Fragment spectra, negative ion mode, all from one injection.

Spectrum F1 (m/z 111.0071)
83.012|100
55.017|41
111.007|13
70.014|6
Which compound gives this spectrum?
Ion formula probably C5H3O3-. Confidence 0.68. Retention 346 s. CE 30.
Possible structures for C5H4O3 [M-H]- (probability): 3-hydroxy-2H-pyran-2-one, O=c1occcc1O, p=0.26; not listed, p=0.74
Assigned peaks: 55.017 C3H3O- loss of C2O2; 83.012 C4H3O2- loss of CO; 111.007 precursor

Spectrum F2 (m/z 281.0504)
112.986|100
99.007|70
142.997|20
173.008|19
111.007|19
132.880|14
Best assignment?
Ion formula probably C9H13O10-. Confidence 0.69. Retention 342 s. CE 30.
Possible structures for C9H14O10 [M-H]- (probability): 2,3,5-trihydroxy-4-(2-hydroxypropanoyloxy)hexanedioic acid, CC(O)C(=O)OC(C(O)C(=O)O)C(O)C(O)C(=O)O, p=0.06; O=C(O)CC(O)(CC(=O)OC(O)C(O)CO)C(=O)O, p=0.04; O=C(O)C(C(=O)O)C1(O)OC(CO)C(O)C(O)C1O (in silico), p=0.03; not listed, p=0.87
Assigned peaks: 99.007 C4H3O3- loss of C5H10O7; 111.007 C5H3O3- loss of C4H10O7; 112.986 C4HO4- loss of C5H12O6; 142.997 C5H3O5- loss of C4H10O5; 173.008 C6H5O6- loss of C3H8O4

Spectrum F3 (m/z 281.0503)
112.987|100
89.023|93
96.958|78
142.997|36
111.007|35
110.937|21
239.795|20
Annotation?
Likely inorganic or metal-containing ion. This scan alone may not settle the call. Confidence 0.78. Retention 345 s. CE 30.

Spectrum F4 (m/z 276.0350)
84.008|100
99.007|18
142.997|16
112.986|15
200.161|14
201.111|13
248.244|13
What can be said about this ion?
Low-mass fragments fit 142.997 C5H3O5-, 84.008 C3H2NO2-. No formula scored well. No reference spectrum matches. Retention 345 s. CE 30.

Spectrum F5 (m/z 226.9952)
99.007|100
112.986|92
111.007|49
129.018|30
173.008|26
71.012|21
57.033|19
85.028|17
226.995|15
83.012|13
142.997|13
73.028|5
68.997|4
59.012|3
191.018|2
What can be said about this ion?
Ion C6H8ClO7-, likely [M-H]- of C6H9ClO7; structure open. Confidence 0.81. Retention 349 s. CE 30.
Possible structures (probability): O=C1OC(C(O)CO)C2(O)OC12O as [M+Cl]-, p=0.08; 5-[(1S)-1,2-dihydroxyethyl]-4-hydroperoxyoxolane-2,3-dione, O=C1OC(C(O)CO)C(OO)C1=O as [M+Cl]-, p=0.07; 5-[(1S)-1,2-dihydroxyethyl]-3,3-dihydroxyoxolane-2,4-dione, O=C1OC(C(O)CO)C(=O)C1(O)O as [M+Cl]-, p=0.06; O=C(O)C(O)C(O)C(Cl)C(O)C(=O)O as [M-H]- (in silico), p=0.04; not listed, p=0.75
Assigned peaks: 57.033 C3H5O- loss of C3H3ClO6; 68.997 C3HO2- loss of C3H7ClO5; 71.012 C3H3O2- loss of C3H5ClO5; 73.028 C3H5O2- loss of C3H3ClO5; 83.012 C4H3O2- loss of C2H5ClO5; 85.028 C4H5O2- loss of C2H3ClO5; 99.007 C4H3O3- loss of C2H5ClO4; 111.007 C5H3O3- loss of CH5ClO4; 112.986 C4HO4- loss of C2H7ClO3; 129.018 C5H5O4- loss of CH3ClO3; 142.997 C5H3O5- loss of CH5ClO2; 173.008 C6H5O6- loss of H3ClO; 226.995 precursor

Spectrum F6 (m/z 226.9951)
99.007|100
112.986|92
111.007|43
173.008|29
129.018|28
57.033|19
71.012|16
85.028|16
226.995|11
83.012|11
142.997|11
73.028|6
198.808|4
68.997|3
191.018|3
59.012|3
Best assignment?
Ion C6H8ClO7-, likely [M-H]- of C6H9ClO7; structure open. Confidence 0.81. Retention 346 s. CE 30.
Possible structures (probability): O=C1OC(C(O)CO)C2(O)OC12O as [M+Cl]-, p=0.08; 5-[(1S)-1,2-dihydroxyethyl]-4-hydroperoxyoxolane-2,3-dione, O=C1OC(C(O)CO)C(OO)C1=O as [M+Cl]-, p=0.07; 5-[(1S)-1,2-dihydroxyethyl]-3,3-dihydroxyoxolane-2,4-dione, O=C1OC(C(O)CO)C(=O)C1(O)O as [M+Cl]-, p=0.06; O=C(O)C(O)C(O)C(Cl)C(O)C(=O)O as [M-H]- (in silico), p=0.04; not listed, p=0.75
Assigned peaks: 57.033 C3H5O- loss of C3H3ClO6; 71.012 C3H3O2- loss of C3H5ClO5; 73.028 C3H5O2- loss of C3H3ClO5; 83.012 C4H3O2- loss of C2H5ClO5; 85.028 C4H5O2- loss of C2H3ClO5; 99.007 C4H3O3- loss of C2H5ClO4; 111.007 C5H3O3- loss of CH5ClO4; 112.986 C4HO4- loss of C2H7ClO3; 129.018 C5H5O4- loss of CH3ClO3; 142.997 C5H3O5- loss of CH5ClO2; 173.008 C6H5O6- loss of H3ClO; 226.995 precursor

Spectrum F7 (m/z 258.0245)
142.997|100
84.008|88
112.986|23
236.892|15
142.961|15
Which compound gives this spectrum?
Formula candidates: C9H8NO8- (score 0.78, explains 76%). Top candidate: [M-H]- of C9H9NO8. If C9H8NO8-: fragments: 142.997 C5H3O5-, 112.986 C4HO4-, 84.008 C3H2NO2-. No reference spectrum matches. Retention 343 s. CE 30.

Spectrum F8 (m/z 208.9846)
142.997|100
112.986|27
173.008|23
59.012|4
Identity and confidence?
Likely Dehydroascorbic acid, O=C1OC(C(O)CO)C(=O)C1=O (C6H6O6, [M+Cl]-). Confidence 0.80. Retention 344 s. CE 30.
Possible structures for C6H6O6 [M+Cl]- (probability): Dehydroascorbic acid, O=C1OC(C(O)CO)C(=O)C1=O, p=0.80; not listed, p=0.20
Assigned peaks: 59.012 C2H3O2- acetate or sugar cross-ring ion; 112.986 C4HO4- loss of C2H5ClO2; 142.997 C5H3O5- loss of CH3ClO; 173.008 C6H5O6- loss of HCl

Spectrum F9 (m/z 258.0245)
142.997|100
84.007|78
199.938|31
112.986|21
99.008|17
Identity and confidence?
Low-mass fragments fit 142.997 C5H3O5-, 84.007 C3H2NO2-. No formula scored well. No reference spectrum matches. Retention 347 s. CE 30.

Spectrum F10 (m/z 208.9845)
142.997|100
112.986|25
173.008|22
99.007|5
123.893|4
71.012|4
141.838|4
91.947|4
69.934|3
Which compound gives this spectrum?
Likely Dehydroascorbic acid, O=C1OC(C(O)CO)C(=O)C1=O (C6H6O6, [M+Cl]-). Confidence 0.79. Retention 351 s. CE 30.
Possible structures for C6H6O6 [M+Cl]- (probability): Dehydroascorbic acid, O=C1OC(C(O)CO)C(=O)C1=O, p=0.79; not listed, p=0.21
Assigned peaks: 99.007 C4H3O3- loss of C2H3ClO3; 112.986 C4HO4- loss of C2H5ClO2; 142.997 C5H3O5- loss of CH3ClO; 173.008 C6H5O6- loss of HCl

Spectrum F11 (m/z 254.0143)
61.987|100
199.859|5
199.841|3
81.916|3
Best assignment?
Likely inorganic or metal-containing ion. Confidence 0.65. Retention 349 s. CE 30.

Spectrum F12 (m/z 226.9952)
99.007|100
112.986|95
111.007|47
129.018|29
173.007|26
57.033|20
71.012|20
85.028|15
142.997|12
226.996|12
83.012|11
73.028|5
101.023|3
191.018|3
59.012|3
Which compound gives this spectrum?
Ion C6H8ClO7-, likely [M-H]- of C6H9ClO7; structure open. Confidence 0.81. Retention 343 s. CE 30.
Possible structures (probability): O=C1OC(C(O)CO)C2(O)OC12O as [M+Cl]-, p=0.08; 5-[(1S)-1,2-dihydroxyethyl]-4-hydroperoxyoxolane-2,3-dione, O=C1OC(C(O)CO)C(OO)C1=O as [M+Cl]-, p=0.07; 5-[(1S)-1,2-dihydroxyethyl]-3,3-dihydroxyoxolane-2,4-dione, O=C1OC(C(O)CO)C(=O)C1(O)O as [M+Cl]-, p=0.06; O=C(O)C(O)C(O)C(Cl)C(O)C(=O)O as [M-H]- (in silico), p=0.04; not listed, p=0.75
Assigned peaks: 57.033 C3H5O- loss of C3H3ClO6; 71.012 C3H3O2- loss of C3H5ClO5; 73.028 C3H5O2- loss of C3H3ClO5; 83.012 C4H3O2- loss of C2H5ClO5; 85.028 C4H5O2- loss of C2H3ClO5; 99.007 C4H3O3- loss of C2H5ClO4; 111.007 C5H3O3- loss of CH5ClO4; 112.986 C4HO4- loss of C2H7ClO3; 129.018 C5H5O4- loss of CH3ClO3; 142.997 C5H3O5- loss of CH5ClO2; 173.007 C6H5O6- loss of H3ClO; 226.996 precursor

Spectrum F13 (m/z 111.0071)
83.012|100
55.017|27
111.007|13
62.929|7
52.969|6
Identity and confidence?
Ion C5H3O3-, likely [M-H]- of C5H4O3; structure open. Confidence 0.79. Retention 343 s. CE 30.
Assigned peaks: 55.017 C3H3O- loss of C2O2; 83.012 C4H3O2- loss of CO; 111.007 precursor

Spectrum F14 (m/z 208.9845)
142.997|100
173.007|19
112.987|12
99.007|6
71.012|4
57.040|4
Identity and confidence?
Likely Dehydroascorbic acid, O=C1OC(C(O)CO)C(=O)C1=O (C6H6O6, [M+Cl]-). Confidence 0.80. Retention 348 s. CE 30.
Possible structures for C6H6O6 [M+Cl]- (probability): Dehydroascorbic acid, O=C1OC(C(O)CO)C(=O)C1=O, p=0.80; not listed, p=0.20
Assigned peaks: 71.012 C3H3O2- loss of C3H3ClO4; 99.007 C4H3O3- loss of C2H3ClO3; 112.987 C4HO4- loss of C2H5ClO2; 142.997 C5H3O5- loss of CH3ClO; 173.007 C6H5O6- loss of HCl

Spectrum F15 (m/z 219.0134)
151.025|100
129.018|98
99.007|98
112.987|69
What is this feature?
Ion formula probably C7H7O8-. This scan alone may not settle the call. Confidence 0.80. Retention 346 s. CE 30.
Assigned peaks: 99.007 C4H3O3- loss of C3H4O5; 112.987 C4HO4- loss of C3H6O4; 129.018 C5H5O4- loss of C2H2O4

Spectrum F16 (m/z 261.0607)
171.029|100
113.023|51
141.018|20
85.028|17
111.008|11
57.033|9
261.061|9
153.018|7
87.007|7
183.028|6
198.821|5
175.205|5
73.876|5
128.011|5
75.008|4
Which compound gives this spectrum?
Ion C10H13O8-, likely [M-H]- of C10H14O8; structure open. Confidence 0.89. Retention 351 s. CE 30.
Assigned peaks: 57.033 C3H5O-; 75.008 C2H3O3- loss of C8H10O5; 85.028 C4H5O2- loss of C6H8O6; 87.007 C3H3O3- loss of C7H10O5; 111.008 C5H3O3- loss of C5H10O5; 113.023 C5H5O3- loss of C5H8O5; 141.018 C6H5O4- loss of C4H8O4; 153.018 C7H5O4- loss of C3H8O4; 171.029 C7H7O5- loss of C3H6O3; 183.028 C8H7O5- loss of C2H6O3; 261.061 precursor

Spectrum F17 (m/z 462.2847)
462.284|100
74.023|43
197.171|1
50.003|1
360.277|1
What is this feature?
Ion formula probably C26H40NO6-. Confidence 0.64. Retention 342 s. CE 30.
Possible structures for C26H41NO6 [M-H]- (probability): 7-oxo-glycodeoxycholate, CC(CCC(=O)NCC(=O)O)C1CCC2C3C(=O)CC4CC(O)CCC4(C)C3CC(O)C12C, p=0.30; not listed, p=0.70
Assigned peaks: 74.023 C2H4NO2-; 462.284 precursor

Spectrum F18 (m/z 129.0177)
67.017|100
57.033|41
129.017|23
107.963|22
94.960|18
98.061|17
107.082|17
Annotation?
Ion formula probably C5H5O4-. Confidence 0.71. Retention 342 s. CE 30.
Assigned peaks: 57.033 C3H5O- loss of C2O3; 67.017 C4H3O- loss of CH2O3; 129.017 precursor

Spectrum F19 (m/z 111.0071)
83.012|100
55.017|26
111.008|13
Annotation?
Ion C5H3O3-, likely [M-H]- of C5H4O3; structure open. This scan alone may not settle the call. Confidence 0.79. Retention 350 s. CE 30.
Possible structures for C5H4O3 [M-H]- (probability): 3-hydroxy-2H-pyran-2-one, O=c1occcc1O, p=0.26; 3-Hydroxy-4H-pyran-4-one, O=c1ccocc1O, p=0.03; not listed, p=0.71
Assigned peaks: 55.017 C3H3O- loss of C2O2; 83.012 C4H3O2- loss of CO; 111.008 precursor

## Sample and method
Sample origin: Homo sapiens
Instrument: Thermo Q Exactive Plus Orbitrap
Time: time point 6
Method: HILIC, negative mode
Material: jejunum lumen supernatant
Sample: factor: Time point 6
Dataset: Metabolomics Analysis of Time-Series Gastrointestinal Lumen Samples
